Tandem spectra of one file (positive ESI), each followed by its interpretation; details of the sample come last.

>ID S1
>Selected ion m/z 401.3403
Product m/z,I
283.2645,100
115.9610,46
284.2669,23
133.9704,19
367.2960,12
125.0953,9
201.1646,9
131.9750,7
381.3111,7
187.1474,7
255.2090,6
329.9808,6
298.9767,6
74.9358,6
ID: Ion formula probably C27H45O2+. A better scan would help confirm this. Observed at 402 s.
Annotated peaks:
201.1646 = C15H21+
283.2645 = C18H35O2+ (loss of C9H10)
Possible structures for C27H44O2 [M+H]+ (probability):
alfacalcidol, C=C1C(=CC=C2CCCC3(C)C2CCC3C(C)CCCC(C)C)CC(O)CC1O, p=0.08
CC(=O)OC1CCC2(C)C(=CCC3C2CCC2(C)C(C(C)CC(C)C)CCC32)C1, p=0.03
none of these, p=0.89

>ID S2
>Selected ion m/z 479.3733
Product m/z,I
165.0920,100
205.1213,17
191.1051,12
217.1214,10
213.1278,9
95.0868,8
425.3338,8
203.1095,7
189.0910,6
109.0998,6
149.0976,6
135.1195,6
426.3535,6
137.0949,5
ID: C29H51O5+; most likely C29H50O5 as [M+H]+. No structure assigned. Class: Prenol lipids. A better scan would help confirm this. Observed at 404 s.
Annotated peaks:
95.0868 = C7H11+
149.0976 = C10H13O+
165.0920 = C10H13O2+
189.0910 = C12H13O2+
213.1278 = C15H17O+
Possible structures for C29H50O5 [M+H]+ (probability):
Cc1c(C)c2c(c(C)c1O)CCC(C)(CCCC(C)CCCC(C)(O)CCC(O)C(C)(C)O)O2, p=0.41
Cc1c(C)c2c(c(C)c1O)CCC(C)(CCCC(CO)CCCC(CO)CCCC(C)CO)O2, p=0.08
CCC(O)C(O)CCC(C)(O)CCCC(C)CCCC1(C)CCc2c(C)c(O)c(C)c(C)c2O1, p=0.06
none of these, p=0.45

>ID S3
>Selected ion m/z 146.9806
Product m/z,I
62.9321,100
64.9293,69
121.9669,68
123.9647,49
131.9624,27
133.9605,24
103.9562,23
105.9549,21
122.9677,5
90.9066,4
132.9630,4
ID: Likely inorganic or metal-containing ion. Observed at 410 s.

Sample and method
Organism: Acinonyx jubatus
Mass spectrometer: maXis
This injection: extract: 50% methanol; treatment: diet transition phase 2; method: C18 UHPLC, maXis Q-TOF, positive mode; material: feces
Data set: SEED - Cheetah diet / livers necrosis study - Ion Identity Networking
Tags: cheetah, liver, diet, food, fecal
